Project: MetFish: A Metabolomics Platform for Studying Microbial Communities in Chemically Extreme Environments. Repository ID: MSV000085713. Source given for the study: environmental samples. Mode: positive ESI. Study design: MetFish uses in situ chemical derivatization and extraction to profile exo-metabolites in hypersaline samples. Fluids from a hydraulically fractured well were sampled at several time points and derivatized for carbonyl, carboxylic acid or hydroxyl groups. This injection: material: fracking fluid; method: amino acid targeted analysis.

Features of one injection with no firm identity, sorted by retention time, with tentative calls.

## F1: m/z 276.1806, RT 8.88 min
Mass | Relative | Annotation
97.065 | 41.0 | C6H9O+ loss of C7H17NO4
101.060 | 25.0 | C5H9O2+ loss of C8H17NO3
109.065 | 37.5 | C7H9O+ loss of C6H17NO4
113.060 | 100.0 | C6H9O2+ loss of C7H17NO3
115.076 | 31.8 | C6H11O2+ loss of C7H15NO3
123.081 | 38.9 | C8H11O+ loss of C5H15NO4
131.071 | 46.0 | C6H11O3+ loss of C7H15NO2
139.076 | 33.1 | C8H11O2+ loss of C5H15NO3
153.091 | 24.8 | 
157.050 | 67.0 | 
169.086 | 29.4 | 
205.123 | 50.4 | C13H17O2+ loss of H9NO3
223.133 | 95.2 | C13H19O3+ loss of 2 H2O + NH3
241.107 | 28.9 | 
Ion C13H26NO5+, likely [M+NH4]+ of C13H22O5; structure open. Confidence 0.83.

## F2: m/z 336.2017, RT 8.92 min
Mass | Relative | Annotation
59.050 | 12.9 | C3H7O+
82.053 | 15.6 | 
95.086 | 23.0 | C7H11+
97.065 | 100.0 | C6H9O+
99.045 | 25.1 | C5H7O2+
101.060 | 76.7 | C5H9O2+
109.065 | 34.9 | C7H9O+
109.102 | 8.9 | C8H13+
111.045 | 15.6 | C6H7O2+
115.076 | 58.2 | C6H11O2+
123.081 | 45.3 | C8H11O+
125.060 | 17.3 | C7H9O2+
145.050 | 8.9 | C6H9O4+ loss of C9H21NO3
169.086 | 20.2 | C9H13O3+ loss of C6H17NO4
Ion C15H30NO7+, likely [M+NH4]+ of C15H26O7; structure open. Confidence 0.88.

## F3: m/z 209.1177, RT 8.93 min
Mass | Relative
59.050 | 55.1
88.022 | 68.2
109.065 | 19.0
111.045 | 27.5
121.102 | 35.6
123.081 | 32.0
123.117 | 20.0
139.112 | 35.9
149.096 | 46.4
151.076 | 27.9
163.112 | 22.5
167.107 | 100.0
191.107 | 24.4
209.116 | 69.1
Neutral losses: H2O to 191.107, C2H2O to 167.107, CH2O2 to 163.112, C2H4O2 to 149.096. Fragments with one fitting formula: 123.117 C9H15+, 123.081 C8H11O+, 121.102 C9H13+, 111.045 C6H7O2+, 109.065 C7H9O+, 59.050 C3H7O+. Formula: undetermined. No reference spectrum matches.

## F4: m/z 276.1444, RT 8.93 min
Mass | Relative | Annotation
59.050 | 40.9 | C3H7O+
97.065 | 54.2 | C6H9O+ loss of C6H13NO5
101.060 | 36.0 | C5H9O2+ loss of C7H13NO4
109.065 | 80.3 | C7H9O+ loss of C5H13NO5
113.060 | 100.0 | C6H9O2+ loss of C6H13NO4
115.076 | 35.9 | C6H11O2+ loss of C6H11NO4
123.081 | 51.6 | C8H11O+ loss of C4H11NO5
131.071 | 61.9 | C6H11O3+ loss of C6H11NO3
139.076 | 42.6 | C8H11O2+ loss of C4H11NO4
157.050 | 67.4 | C7H9O4+ loss of C5H13NO2
169.086 | 48.6 | C9H13O3+ loss of C3H9NO3
205.123 | 43.0 | 
223.133 | 80.6 | 
241.107 | 34.5 | 
Tentative composition C12H22NO6+. The call may need more than this one scan. Confidence 0.63.

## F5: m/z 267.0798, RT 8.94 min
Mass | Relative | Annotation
57.034 | 11.8 | C3H5O+
59.050 | 62.5 | C3H7O+
71.050 | 18.9 | C4H7O+ loss of C8H8N2O2S
97.065 | 18.4 | C6H9O+ loss of C6H6N2O2S
99.045 | 15.3 | C5H7O2+ loss of C7H8N2OS
101.060 | 60.3 | C5H9O2+ loss of C7H6N2OS
115.076 | 11.4 | C6H11O2+ loss of C6H4N2OS
121.102 | 40.1 | C9H13+ loss of C3H2N2O3S
123.081 | 100.0 | C8H11O+ loss of C4H4N2O2S
124.084 | 13.4 | 
178.086 | 10.4 | C10H12NO2+ loss of C2H3NOS
250.077 | 39.0 | 
252.057 | 14.1 | C11H12N2O3S+•
267.080 | 33.8 | C12H15N2O3S+ (precursor)
Tentative composition C12H15N2O3S+. Another ion of the same compound would help confirm this. Confidence 0.55.

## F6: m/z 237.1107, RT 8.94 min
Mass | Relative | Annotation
101.060 | 19.0 | C5H9O2+ loss of C6H9NaO2
119.086 | 9.2 | C9H11+ loss of C2H7NaO4
121.102 | 8.6 | C9H13+ loss of C2H5NaO4
123.081 | 16.0 | C8H11O+ loss of C3H7NaO3
137.096 | 52.6 | C9H13O+ loss of C2H5NaO3
159.117 | 13.2 | 
161.012 | 27.4 | 
177.091 | 12.5 | C11H13O2+ loss of H5NaO2
177.128 | 12.6 | 
179.023 | 13.1 | 
179.070 | 8.5 | 
179.107 | 100.0 | C11H15O2+ loss of H3NaO2
191.107 | 10.5 | 
237.110 | 57.0 | C11H18NaO4+ (precursor)
Tentative composition C11H18NaO4+. Confidence 0.54.

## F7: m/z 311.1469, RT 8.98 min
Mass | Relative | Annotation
59.050 | 54.3 | C3H7O+
95.086 | 30.3 | C7H11+
97.065 | 50.9 | C6H9O+
99.045 | 56.2 | C5H7O2+
101.060 | 28.9 | C5H9O2+
109.065 | 27.6 | C7H9O+
123.042 | 31.5 | C5H8NaO2+ loss of C9H16O4
123.081 | 76.2 | C8H11O+ loss of C6H13NaO5
139.075 | 34.4 | C8H11O2+ loss of C6H13NaO4
159.065 | 30.8 | C7H11O4+ loss of C7H13NaO2
161.096 | 28.7 | C11H13O+ loss of C3H11NaO5
181.084 | 33.3 | C8H14NaO3+ loss of C6H10O3
237.110 | 39.3 | C11H18NaO4+ loss of C3H6O2
311.147 | 100.0 | C14H24NaO6+ (precursor)
Tentative composition C14H24NaO6+. Confidence 0.52.

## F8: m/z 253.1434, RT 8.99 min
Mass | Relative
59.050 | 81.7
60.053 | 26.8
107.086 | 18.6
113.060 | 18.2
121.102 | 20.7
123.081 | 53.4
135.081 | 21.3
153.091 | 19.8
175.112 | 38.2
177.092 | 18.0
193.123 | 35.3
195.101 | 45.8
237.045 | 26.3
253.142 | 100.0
Neutral losses: C2H4O2 to 193.123, C5H8O4 to 121.102, C6H10O4 to 107.086. Fragments with one fitting formula: 123.081 C8H11O+, 121.102 C9H13+, 113.060 C6H9O2+, 107.086 C8H11+, 59.050 C3H7O+. Formula: undetermined. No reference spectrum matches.

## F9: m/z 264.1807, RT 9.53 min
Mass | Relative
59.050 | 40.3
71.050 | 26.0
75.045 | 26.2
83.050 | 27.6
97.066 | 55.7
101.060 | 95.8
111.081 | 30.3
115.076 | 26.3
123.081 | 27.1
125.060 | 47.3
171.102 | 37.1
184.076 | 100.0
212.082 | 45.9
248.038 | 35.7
Fragments with one fitting formula: 115.076 C6H11O2+, 101.060 C5H9O2+, 75.045 C3H7O2+, 71.050 C4H7O+, 59.050 C3H7O+. Formula: undetermined. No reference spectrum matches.

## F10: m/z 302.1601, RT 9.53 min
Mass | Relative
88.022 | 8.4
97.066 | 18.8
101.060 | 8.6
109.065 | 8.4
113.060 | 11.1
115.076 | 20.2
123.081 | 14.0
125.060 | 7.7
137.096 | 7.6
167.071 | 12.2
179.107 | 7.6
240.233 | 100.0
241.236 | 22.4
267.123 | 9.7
Ion C14H24NO6+, likely [M+NH4]+ of C14H20O6; structure open. Some main peaks are unassigned, so the spectrum may be mixed.

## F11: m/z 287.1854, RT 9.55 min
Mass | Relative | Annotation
97.066 | 16.9 | C6H9O+ loss of C9H18O4
101.060 | 13.2 | C5H9O2+ loss of C10H18O3
103.040 | 15.1 | C4H7O3+ loss of C11H20O2
111.081 | 10.7 | C7H11O+ loss of C8H16O4
113.060 | 100.0 | C6H9O2+ loss of C9H18O3
115.076 | 13.1 | C6H11O2+ loss of C9H16O3
123.081 | 22.6 | C8H11O+ loss of C7H16O4
139.076 | 10.6 | C8H11O2+ loss of C7H16O3
151.112 | 9.5 | C10H15O+ loss of C5H12O4
169.123 | 44.2 | C10H17O2+ loss of C5H10O3
195.102 | 28.4 | 
235.133 | 21.8 | C14H19O3+ loss of CH8O2
253.144 | 18.7 | C14H21O4+ loss of CH6O
273.004 | 9.6 | 
Tentative composition C15H27O5+. Confidence 0.59.

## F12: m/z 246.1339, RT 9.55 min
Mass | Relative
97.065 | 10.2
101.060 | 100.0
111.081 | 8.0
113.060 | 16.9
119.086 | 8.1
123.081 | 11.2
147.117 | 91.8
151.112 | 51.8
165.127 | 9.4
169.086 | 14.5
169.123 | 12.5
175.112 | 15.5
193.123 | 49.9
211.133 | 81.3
Tentative composition C11H20NO5+. The call may need more than this one scan. Some main peaks are unassigned, so the spectrum may be mixed.

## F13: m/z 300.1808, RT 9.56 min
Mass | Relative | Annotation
88.022 | 11.0 | 
95.086 | 8.5 | C7H11+
97.065 | 20.9 | C6H9O+
101.060 | 11.0 | C5H9O2+ loss of C10H17NO3
109.065 | 11.3 | C7H9O+ loss of C8H17NO4
111.045 | 7.7 | C6H7O2+ loss of C9H19NO3
111.081 | 8.2 | C7H11O+ loss of C8H15NO4
113.060 | 11.0 | C6H9O2+ loss of C9H17NO3
115.076 | 25.1 | C6H11O2+ loss of C9H15NO3
123.081 | 15.1 | C8H11O+ loss of C7H15NO4
153.091 | 7.4 | C9H13O2+ loss of C6H13NO3
179.107 | 32.7 | C11H15O2+ loss of C4H11NO3
240.233 | 100.0 | 
282.043 | 8.5 | 
Ion C15H26NO5+, likely [M+NH4]+ of C15H22O5; structure open. Confidence 0.94.

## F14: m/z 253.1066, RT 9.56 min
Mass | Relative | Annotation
107.086 | 28.9 | C8H11+ loss of C3H7NaO5
111.045 | 29.2 | C6H7O2+ loss of C5H11NaO3
113.060 | 65.6 | C6H9O2+ loss of C5H9NaO3
123.081 | 68.1 | C8H11O+ loss of C3H7NaO4
125.060 | 36.3 | C7H9O2+ loss of C4H9NaO3
135.081 | 40.3 | C9H11O+ loss of C2H7NaO4
139.076 | 31.0 | C8H11O2+ loss of C3H7NaO3
175.112 | 38.6 | 
193.086 | 32.3 | C11H13O3+ loss of H5NaO2
193.123 | 32.0 | 
195.102 | 100.0 | C11H15O3+ loss of H3NaO2
234.103 | 60.3 | 
237.045 | 43.0 | 
253.105 | 32.1 | C11H18NaO5+ (precursor)
Ion C11H18NaO5+, likely [M+Na]+ of C11H18O5; structure open. Confidence 0.79.

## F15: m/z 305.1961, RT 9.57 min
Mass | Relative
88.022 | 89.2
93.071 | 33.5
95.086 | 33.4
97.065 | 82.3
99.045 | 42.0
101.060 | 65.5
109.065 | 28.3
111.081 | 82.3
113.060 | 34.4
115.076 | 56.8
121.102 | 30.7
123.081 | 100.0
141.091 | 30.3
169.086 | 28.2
Fragments with one fitting formula: 115.076 C6H11O2+, 113.060 C6H9O2+, 111.081 C7H11O+, 101.060 C5H9O2+, 99.045 C5H7O2+, 97.065 C6H9O+, 95.086 C7H11+, 93.071 C7H9+. Formula: undetermined. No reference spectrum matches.
